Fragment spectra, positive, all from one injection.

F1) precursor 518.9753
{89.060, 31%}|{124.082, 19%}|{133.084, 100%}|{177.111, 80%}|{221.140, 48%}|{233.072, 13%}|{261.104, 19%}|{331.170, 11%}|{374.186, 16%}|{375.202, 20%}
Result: By mass alone: 89.060 C4H9O2+. Possible markers: 89.060 (polyethylene glycol unit). Formula: undetermined. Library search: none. RT = 3.6 min

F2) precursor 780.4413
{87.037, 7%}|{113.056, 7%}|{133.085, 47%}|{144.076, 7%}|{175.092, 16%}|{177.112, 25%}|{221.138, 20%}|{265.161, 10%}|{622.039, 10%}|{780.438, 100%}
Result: Formula: undetermined. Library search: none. RT = 3.6 min

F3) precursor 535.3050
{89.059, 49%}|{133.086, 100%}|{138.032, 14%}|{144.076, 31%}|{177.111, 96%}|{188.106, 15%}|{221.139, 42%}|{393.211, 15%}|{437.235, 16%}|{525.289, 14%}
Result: By mass alone: 133.086 C6H13O3+, 89.059 C4H9O2+. Possible markers: 133.086 (polyethylene glycol unit), 89.059 (polyethylene glycol unit). Formula: undetermined. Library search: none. RT = 3.7 min

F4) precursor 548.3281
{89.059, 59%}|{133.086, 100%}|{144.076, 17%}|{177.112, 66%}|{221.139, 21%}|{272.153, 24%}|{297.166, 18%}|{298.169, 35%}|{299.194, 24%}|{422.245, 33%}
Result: By mass alone: 144.076 C5H10N3O2+, 133.086 C6H13O3+, 89.059 C4H9O2+. Possible markers: 133.086 (polyethylene glycol unit), 89.059 (polyethylene glycol unit). Formula: undetermined. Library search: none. RT = 3.7 min

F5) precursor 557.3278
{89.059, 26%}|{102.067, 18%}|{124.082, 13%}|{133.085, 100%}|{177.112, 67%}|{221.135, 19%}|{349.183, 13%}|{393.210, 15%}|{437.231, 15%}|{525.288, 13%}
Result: By mass alone: 89.059 C4H9O2+. Possible markers: 89.059 (polyethylene glycol unit). Formula: undetermined. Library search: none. RT = 3.7 min

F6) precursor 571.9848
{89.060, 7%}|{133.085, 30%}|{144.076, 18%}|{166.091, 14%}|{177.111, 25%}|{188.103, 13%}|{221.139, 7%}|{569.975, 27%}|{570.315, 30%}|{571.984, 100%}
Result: By mass alone: 144.076 C5H10N3O2+, 89.060 C4H9O2+. Possible markers: 89.060 (polyethylene glycol unit). Formula: undetermined. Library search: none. RT = 3.7 min

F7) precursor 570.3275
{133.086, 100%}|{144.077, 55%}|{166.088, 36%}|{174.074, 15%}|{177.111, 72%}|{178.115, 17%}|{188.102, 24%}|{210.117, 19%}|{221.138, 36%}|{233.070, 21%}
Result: By mass alone: 133.086 C6H13O3+. Possible markers: 133.086 (polyethylene glycol unit). Formula: undetermined. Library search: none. RT = 3.7 min

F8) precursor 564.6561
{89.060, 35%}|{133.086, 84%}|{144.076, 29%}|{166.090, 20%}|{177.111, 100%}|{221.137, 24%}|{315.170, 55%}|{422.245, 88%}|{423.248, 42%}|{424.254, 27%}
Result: By mass alone: 144.076 C5H10N3O2+, 133.086 C6H13O3+, 89.060 C4H9O2+. Possible markers: 133.086 (polyethylene glycol unit), 89.060 (polyethylene glycol unit). Formula: undetermined. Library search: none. RT = 3.7 min

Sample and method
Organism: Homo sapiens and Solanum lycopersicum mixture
MS platform: maXis
Serum percent: 0
Material: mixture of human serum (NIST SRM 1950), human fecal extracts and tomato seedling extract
Extract: 70/30 methanol/water, SPE Oasis HLB
Project: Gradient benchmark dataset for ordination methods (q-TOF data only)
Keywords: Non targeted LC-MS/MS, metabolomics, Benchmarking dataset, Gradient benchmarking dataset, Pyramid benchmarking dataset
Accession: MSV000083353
